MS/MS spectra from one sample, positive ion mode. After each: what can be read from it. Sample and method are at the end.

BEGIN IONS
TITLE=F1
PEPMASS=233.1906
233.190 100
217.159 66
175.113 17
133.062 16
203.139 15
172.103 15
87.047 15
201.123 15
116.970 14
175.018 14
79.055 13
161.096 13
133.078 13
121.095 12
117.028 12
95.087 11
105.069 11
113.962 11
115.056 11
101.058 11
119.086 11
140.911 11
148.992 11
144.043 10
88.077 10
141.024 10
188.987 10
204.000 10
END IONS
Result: Best ion formula, uncertain: C16H25O+. RT 5.1 min.

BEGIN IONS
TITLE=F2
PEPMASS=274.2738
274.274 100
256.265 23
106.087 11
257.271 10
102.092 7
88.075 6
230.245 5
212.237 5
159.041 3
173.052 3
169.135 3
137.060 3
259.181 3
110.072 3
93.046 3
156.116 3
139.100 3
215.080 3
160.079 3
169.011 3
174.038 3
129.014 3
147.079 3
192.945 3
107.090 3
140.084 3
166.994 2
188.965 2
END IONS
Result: Best ion formula, uncertain: C16H36NO2+. RT 5.3 min.

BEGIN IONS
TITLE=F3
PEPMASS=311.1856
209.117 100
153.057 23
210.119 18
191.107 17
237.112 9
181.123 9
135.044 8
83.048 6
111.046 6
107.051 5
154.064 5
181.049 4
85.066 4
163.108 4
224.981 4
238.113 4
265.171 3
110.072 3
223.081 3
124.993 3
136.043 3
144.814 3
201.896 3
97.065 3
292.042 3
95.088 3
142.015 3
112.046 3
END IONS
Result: C17H27O5+; most likely C17H26O5 as [M+H]+. No structure assigned. Estimated probability 0.86. RT 5.6 min.
Fragment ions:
83.048 C5H7O+
85.066 C5H9O+
111.046 C6H7O2+
135.044 C8H7O2+
181.049 C9H9O4+
181.123 C11H17O2+
191.107 C12H15O2+
209.117 C12H17O3+
237.112 C13H17O4+

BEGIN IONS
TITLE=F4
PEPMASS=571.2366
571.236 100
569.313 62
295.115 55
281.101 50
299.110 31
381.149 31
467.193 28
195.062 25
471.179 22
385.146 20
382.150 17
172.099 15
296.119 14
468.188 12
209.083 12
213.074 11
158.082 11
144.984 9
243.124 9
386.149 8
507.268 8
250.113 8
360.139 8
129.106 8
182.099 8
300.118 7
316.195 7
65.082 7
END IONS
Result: Best ion formula, uncertain: C25H40NaO13+. Estimated probability 0.60. RT 5.7 min.
Ranked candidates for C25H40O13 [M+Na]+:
CCC(O)C(=O)OC(CC)C(=O)OC(CC)C(=O)OC(CC)C(=O)OC(CC)C(=O)OC(CC)C(=O)OC: 0.29
none of these: 0.71
Fragment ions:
195.062 C8H12NaO4+
209.083 C11H13O4+
243.124 C12H19O5+
381.149 C17H26NaO8+
471.179 C20H32NaO11+
571.236 C25H40NaO13+ precursor

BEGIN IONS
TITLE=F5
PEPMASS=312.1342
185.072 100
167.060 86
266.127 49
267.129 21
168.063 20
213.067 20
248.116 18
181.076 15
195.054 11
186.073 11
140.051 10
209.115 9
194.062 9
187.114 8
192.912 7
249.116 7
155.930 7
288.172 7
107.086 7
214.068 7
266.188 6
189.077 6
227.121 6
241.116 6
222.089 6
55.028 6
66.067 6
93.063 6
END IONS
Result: [M+H]+ of C17H17N3O3; best candidate, uncertain: CC(C)C(NC(=O)c1cc2c(cn1)[nH]c1ccccc12)C(=O)O. Estimated probability 0.54. RT 5.7 min.
Ranked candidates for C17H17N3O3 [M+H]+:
CC(C)C(NC(=O)c1cc2c(cn1)[nH]c1ccccc12)C(=O)O: 0.54
CC(C)C(NC(=O)c1nccc2c1[nH]c1ccccc12)C(=O)O (in silico): 0.05
none of these: 0.41
Fragment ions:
55.028 C2H3N2+
107.086 C8H11+
140.051 C10H6N+
167.060 C11H7N2+
181.076 C12H9N2+
185.072 C11H9N2O+
194.062 C13H8NO+
195.054 C12H7N2O+
213.067 C12H9N2O2+
266.127 C16H16N3O+

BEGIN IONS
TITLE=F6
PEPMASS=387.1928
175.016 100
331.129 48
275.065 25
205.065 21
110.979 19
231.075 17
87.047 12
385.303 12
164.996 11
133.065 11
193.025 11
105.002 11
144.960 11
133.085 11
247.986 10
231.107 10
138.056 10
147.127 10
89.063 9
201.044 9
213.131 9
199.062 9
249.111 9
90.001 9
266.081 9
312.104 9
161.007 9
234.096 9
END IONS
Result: C21H27N2O5+; most likely C21H26N2O5 as [M+H]+. No structure assigned. A better scan would help confirm this. Estimated probability 0.74. RT 5.9 min.
Fragment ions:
133.065 C9H9O+
138.056 C7H8NO2+
193.025 C8H5N2O4+
199.062 C9H11O5+
205.065 C15H9O+
231.075 C12H11N2O3+
249.111 C14H17O4+
275.065 C13H11N2O5+
331.129 C17H19N2O5+

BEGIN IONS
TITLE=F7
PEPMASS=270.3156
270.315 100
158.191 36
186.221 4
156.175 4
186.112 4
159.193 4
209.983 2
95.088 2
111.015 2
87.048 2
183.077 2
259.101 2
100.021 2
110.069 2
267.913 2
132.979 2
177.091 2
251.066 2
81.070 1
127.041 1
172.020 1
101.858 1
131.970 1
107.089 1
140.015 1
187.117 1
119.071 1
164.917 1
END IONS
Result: Best ion formula, uncertain: C18H40N+. Likely class: Organonitrogen compounds. Estimated probability 0.84. RT 6.2 min.
Fragment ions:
156.175 C10H22N+
158.191 C10H24N+
186.221 C12H28N+
270.315 C18H40N+ precursor

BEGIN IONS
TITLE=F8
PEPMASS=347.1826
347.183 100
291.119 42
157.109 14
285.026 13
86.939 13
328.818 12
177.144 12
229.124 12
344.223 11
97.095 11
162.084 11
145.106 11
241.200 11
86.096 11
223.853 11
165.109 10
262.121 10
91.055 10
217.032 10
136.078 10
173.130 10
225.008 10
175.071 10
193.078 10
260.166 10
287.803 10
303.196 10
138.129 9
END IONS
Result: Mass differences fit C4H8 to 291.119. Low-mass fragments fit 138.129 C9H16N+, 86.096 C5H12N+. No formula scored well. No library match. RT 6.4 min.

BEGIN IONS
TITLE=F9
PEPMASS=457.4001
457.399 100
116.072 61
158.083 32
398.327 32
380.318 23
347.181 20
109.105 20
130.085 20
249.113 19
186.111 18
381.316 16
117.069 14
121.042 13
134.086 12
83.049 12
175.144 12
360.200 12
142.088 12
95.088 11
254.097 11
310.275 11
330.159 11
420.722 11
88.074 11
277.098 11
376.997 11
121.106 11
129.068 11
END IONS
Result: Mass differences fit C3H9N to 398.327. Low-mass fragments fit 116.072 C5H10NO2+. Candidate ion formulas, none certain: C26H53N2O4+ (64% of fragment height). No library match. RT 6.4 min.

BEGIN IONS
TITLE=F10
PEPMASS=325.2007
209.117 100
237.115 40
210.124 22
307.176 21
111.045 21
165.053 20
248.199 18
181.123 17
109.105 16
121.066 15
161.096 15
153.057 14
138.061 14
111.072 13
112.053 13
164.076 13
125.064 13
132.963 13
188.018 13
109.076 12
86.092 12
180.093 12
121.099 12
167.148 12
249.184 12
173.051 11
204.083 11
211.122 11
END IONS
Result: Candidate ion formulas, none certain: C18H29O5+ (61% of fragment height). Top candidate: [M+H]+ of C18H28O5. Assuming C18H29O5+: fragments: 249.184 C16H25O2+, 237.115 C13H17O4+, 209.117 C12H17O3+, 181.123 C11H17O2+, 165.053 C9H9O3+, 161.096 C11H13O+, 153.057 C8H9O3+, 121.066 C8H9O+, 111.045 C6H7O2+. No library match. RT 6.5 min.

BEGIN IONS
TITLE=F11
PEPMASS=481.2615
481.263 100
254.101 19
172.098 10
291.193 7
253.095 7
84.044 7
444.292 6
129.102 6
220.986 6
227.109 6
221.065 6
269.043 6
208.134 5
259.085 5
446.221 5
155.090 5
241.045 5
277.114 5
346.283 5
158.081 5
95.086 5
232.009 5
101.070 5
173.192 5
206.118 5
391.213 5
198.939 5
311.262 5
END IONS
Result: Mass differences fit H2O + NH3 to 446.221. Low-mass fragments fit 101.070 C4H9N2O+. No formula scored well. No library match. RT 6.6 min.

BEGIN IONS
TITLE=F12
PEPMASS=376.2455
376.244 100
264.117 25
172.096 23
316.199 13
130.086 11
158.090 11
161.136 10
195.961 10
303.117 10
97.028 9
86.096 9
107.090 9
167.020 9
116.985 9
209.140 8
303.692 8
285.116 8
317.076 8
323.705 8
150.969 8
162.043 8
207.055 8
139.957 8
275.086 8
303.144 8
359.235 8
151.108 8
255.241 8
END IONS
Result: Composition C20H35NNaO4+; not identified further. This ion alone may not settle the call. RT 6.8 min.

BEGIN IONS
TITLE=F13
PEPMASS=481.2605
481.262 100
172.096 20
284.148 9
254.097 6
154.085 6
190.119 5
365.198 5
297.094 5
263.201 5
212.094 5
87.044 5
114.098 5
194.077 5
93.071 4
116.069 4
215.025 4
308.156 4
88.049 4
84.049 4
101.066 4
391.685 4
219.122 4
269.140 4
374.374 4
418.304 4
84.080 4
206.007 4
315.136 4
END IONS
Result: Low-mass fragments fit 93.071 C7H9+, 87.044 C4H7O2+, 84.080 C5H10N+. No formula scored well. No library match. RT 6.9 min.

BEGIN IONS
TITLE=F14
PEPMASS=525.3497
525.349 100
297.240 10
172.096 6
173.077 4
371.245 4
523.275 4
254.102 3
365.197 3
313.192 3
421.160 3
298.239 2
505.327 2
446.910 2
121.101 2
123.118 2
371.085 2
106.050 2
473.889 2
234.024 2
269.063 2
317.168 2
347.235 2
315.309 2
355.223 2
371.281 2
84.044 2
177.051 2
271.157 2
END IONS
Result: Low-mass fragments fit 123.118 C9H15+, 106.050 C3H8NO3+. No formula scored well. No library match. RT 7.6 min.

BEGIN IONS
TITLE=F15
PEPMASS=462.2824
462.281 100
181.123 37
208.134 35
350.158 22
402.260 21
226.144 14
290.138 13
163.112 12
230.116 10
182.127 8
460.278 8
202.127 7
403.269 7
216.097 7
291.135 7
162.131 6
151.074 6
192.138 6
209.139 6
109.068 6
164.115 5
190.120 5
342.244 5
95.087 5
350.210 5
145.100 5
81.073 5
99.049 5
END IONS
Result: Mass differences fit C2H4O2 to 402.260. Low-mass fragments fit 95.087 C7H11+. No formula scored well. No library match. RT 7.6 min.

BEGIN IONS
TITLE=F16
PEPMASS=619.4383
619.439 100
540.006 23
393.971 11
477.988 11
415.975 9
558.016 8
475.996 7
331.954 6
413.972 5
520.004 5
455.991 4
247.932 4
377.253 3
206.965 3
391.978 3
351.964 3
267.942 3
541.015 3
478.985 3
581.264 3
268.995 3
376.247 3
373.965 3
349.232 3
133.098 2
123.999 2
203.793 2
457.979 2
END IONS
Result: Best ion formula, uncertain: C31H64NaO10+. This ion alone may not settle the call. RT 7.7 min.

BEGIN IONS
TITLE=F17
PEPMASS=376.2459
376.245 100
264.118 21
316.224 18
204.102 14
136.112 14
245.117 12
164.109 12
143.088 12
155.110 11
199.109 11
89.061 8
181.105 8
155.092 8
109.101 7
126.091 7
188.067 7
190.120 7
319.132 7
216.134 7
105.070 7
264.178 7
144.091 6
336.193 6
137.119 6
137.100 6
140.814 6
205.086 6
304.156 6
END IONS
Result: Best ion formula, uncertain: C22H34NO4+. A better scan would help confirm this. Estimated probability 0.70. RT 7.7 min.
Fragment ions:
105.070 C8H9+
109.101 C8H13+
126.091 C7H12NO+
136.112 C9H14N+
164.109 C10H14NO+
204.102 C12H14NO2+
205.086 C12H13O3+
245.117 C15H17O3+
304.156 C17H22NO4+
316.224 C20H30NO2+
376.245 C22H34NO4+ precursor

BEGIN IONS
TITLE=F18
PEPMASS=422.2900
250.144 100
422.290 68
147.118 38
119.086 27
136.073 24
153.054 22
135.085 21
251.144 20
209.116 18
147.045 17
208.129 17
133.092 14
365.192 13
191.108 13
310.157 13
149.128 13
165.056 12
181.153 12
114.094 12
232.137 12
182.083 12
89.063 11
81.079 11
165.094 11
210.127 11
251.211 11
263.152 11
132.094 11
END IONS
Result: Best ion formula, uncertain: C24H40NO5+. A better scan would help confirm this. Estimated probability 0.82. RT 7.8 min.
Fragment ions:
119.086 C9H11+
147.045 C9H7O2+
147.118 C11H15+
153.054 C8H9O3+
165.056 C9H9O3+
182.083 C9H12NO3+
191.108 C12H15O2+
209.116 C12H17O3+
210.127 C15H16N+
250.144 C14H20NO3+
422.290 C24H40NO5+ precursor

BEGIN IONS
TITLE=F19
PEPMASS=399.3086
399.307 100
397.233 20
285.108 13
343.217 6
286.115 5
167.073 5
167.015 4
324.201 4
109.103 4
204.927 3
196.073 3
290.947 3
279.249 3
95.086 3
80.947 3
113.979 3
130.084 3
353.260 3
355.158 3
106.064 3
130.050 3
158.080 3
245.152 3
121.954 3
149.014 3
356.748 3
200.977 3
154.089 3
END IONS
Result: Low-mass fragments fit 109.103 C8H13+, 95.086 C7H11+. No formula scored well. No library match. RT 7.8 min.

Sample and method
Source given for the study: environmental samples
Mass spectrometer: maXis
Preparation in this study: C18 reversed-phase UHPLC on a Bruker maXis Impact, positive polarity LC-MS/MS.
Setting: cave
Material: bacterial isolate
Data set: Cave Bacteria Metabolic Profiling
